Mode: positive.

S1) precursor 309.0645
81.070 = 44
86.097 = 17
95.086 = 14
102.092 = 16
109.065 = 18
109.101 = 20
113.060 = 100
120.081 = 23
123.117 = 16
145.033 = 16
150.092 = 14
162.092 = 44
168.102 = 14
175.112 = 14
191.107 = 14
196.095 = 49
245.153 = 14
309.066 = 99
Candidate ion formulas, none certain: C12H13N4O4S+, score 0.29. Fragments with one fitting formula: 150.092 C9H12NO+, 123.117 C9H15+, 120.081 C8H10N+, 109.101 C8H13+, 109.065 C7H9O+, 102.092 C5H12NO+, 95.086 C7H11+, 86.097 C5H12N+, 81.070 C6H9+. It comes off at 3.0 min.

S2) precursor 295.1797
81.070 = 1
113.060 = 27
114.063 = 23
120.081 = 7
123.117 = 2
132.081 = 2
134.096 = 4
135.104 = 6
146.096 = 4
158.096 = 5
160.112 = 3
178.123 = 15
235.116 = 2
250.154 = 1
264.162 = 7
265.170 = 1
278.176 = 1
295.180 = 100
Fragments with one fitting formula: 160.112 C11H14N+, 158.096 C11H12N+, 146.096 C10H12N+, 134.096 C9H12N+, 132.081 C9H10N+, 123.117 C9H15+, 120.081 C8H10N+. It comes off at 3.0 min.

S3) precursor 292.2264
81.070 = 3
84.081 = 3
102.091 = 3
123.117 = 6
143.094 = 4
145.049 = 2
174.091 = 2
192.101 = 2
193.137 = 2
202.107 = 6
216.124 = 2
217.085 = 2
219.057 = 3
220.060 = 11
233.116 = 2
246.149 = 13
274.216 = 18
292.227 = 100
Composition C18H30NO2+; not identified further. It comes off at 3.1 min.

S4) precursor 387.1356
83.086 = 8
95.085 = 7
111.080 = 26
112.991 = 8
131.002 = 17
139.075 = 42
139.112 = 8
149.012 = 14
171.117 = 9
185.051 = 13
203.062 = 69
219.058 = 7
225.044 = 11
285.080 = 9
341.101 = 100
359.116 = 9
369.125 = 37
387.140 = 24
Mass differences fit H2O to 369.125. Fragments with one fitting formula: 171.117 C13H15+, 95.085 C7H11+, 83.086 C6H11+. It comes off at 3.4 min.

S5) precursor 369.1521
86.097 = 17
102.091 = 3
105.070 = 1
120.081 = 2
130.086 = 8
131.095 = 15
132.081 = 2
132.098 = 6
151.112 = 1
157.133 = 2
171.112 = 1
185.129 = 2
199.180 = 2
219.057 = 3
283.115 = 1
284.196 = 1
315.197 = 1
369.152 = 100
Fragments with one fitting formula: 132.081 C9H10N+, 130.086 C6H12NO2+, 120.081 C8H10N+, 102.091 C5H12NO+, 86.097 C5H12N+. It comes off at 3.0 min.

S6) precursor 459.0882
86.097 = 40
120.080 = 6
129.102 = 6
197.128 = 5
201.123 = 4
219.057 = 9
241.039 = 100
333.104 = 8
Fragments with one fitting formula: 120.080 C8H10N+, 86.097 C5H12N+. It comes off at 2.5 min.

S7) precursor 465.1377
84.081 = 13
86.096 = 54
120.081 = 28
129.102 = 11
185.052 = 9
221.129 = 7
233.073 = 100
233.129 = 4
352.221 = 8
Possibly a dimer of the ion at 233.073. Candidate ion formulas, none certain: C16H26N4O10P+, score 0.25. Fragments with one fitting formula: 120.081 C8H10N+, 86.096 C5H12N+, 84.081 C5H10N+. It comes off at 2.6 min.

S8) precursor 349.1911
86.097 = 3 [C5H12N+]
113.060 = 2 [C6H9O2+]
120.081 = 2 [C8H10N+]
245.120 = 4
258.128 = 16 [C19H16N+ loss of C3H9NO2]
259.123 = 4 [C18H15N2+ loss of C4H10O2]
273.138 = 13 [C19H17N2+ loss of C3H8O2]
289.146 = 12 [C20H19NO+•]
290.154 = 3 [C20H20NO+ loss of C2H5NO]
304.157 = 51 [C20H20N2O+•]
349.191 = 100 [C22H25N2O2+ (precursor)]
Likely formula C22H24N2O2 ([M+H]+, ion C22H25N2O2+). Likely class: Organonitrogen compounds. It comes off at 3.2 min.

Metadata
Source: Homo sapiens
Mass spectrometer: Q Exactive
Extract: methanol-water (1:1)
Method: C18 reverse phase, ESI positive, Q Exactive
Clinical group: no disease reported
Material: tooth powder
Project: phase2 1000 teeth
Tags: Teeth, Stains
